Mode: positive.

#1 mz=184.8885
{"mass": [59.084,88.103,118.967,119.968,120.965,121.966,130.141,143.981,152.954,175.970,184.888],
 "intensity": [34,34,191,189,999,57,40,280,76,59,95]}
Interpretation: Likely inorganic or metal-containing ion. It comes off at 8.0 min.

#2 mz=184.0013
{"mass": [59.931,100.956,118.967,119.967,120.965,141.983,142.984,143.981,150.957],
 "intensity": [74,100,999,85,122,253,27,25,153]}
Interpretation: Likely inorganic or metal-containing ion. It comes off at 8.1 min.

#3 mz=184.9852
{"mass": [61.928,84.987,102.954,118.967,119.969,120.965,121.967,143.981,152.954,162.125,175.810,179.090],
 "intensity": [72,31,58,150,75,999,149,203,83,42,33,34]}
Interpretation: Likely inorganic or metal-containing ion. It comes off at 8.1 min.

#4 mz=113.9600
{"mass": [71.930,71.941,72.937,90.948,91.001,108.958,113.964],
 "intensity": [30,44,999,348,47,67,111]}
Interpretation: Likely inorganic or metal-containing ion. It comes off at 8.3 min.

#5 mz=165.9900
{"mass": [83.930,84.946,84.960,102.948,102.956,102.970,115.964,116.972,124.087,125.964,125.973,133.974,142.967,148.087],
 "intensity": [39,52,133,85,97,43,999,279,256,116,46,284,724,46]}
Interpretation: Likely inorganic or metal-containing ion. It comes off at 8.4 min.

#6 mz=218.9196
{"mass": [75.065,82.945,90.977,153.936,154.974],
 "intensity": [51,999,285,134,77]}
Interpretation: Likely inorganic or metal-containing ion. It comes off at 8.4 min.

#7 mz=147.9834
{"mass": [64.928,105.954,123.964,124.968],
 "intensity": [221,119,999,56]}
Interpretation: Likely inorganic or metal-containing ion. It comes off at 8.4 min.

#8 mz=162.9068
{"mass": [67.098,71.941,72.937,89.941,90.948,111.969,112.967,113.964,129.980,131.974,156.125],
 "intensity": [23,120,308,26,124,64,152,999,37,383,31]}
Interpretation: Likely inorganic or metal-containing ion. It comes off at 8.5 min.

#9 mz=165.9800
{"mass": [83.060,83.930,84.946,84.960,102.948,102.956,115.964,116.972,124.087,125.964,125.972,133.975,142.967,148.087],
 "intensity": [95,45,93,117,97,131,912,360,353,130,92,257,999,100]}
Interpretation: Likely inorganic or metal-containing ion. It comes off at 8.5 min.

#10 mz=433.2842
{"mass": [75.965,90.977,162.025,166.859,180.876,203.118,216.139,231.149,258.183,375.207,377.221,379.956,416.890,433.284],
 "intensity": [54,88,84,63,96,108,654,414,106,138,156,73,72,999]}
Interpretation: Ion formula C28H37N2O2+; adduct and structure open. It comes off at 8.6 min.

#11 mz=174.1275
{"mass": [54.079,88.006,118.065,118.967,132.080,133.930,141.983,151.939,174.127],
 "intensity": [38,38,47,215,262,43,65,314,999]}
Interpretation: Tentative composition C12H16N+. This scan alone may not settle the call. It comes off at 8.6 min.

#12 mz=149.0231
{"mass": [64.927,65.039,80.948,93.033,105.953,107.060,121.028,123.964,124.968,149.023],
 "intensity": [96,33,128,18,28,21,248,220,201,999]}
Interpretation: Ion formula C8H5O3+; adduct and structure open. It comes off at 8.6 min.

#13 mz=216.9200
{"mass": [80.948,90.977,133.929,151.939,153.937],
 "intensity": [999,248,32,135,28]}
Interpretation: Likely inorganic or metal-containing ion. It comes off at 8.9 min.

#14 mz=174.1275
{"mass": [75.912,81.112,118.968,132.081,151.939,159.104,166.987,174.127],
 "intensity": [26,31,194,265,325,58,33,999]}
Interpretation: Likely formula C12H15N ([M+H]+, ion C12H16N+). It comes off at 9.0 min.

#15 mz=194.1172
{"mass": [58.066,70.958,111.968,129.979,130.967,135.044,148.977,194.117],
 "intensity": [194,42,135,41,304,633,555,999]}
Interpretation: Likely formula C11H16NO2 ([M]+, ion C11H16NO2+). It comes off at 9.1 min.

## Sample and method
Organism or sample type: Rattus
MS platform: Q Exactive
Preparation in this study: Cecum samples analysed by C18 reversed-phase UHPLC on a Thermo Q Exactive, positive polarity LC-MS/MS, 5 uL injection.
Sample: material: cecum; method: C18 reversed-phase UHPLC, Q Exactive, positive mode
Dataset: SEED - Rat Cecum
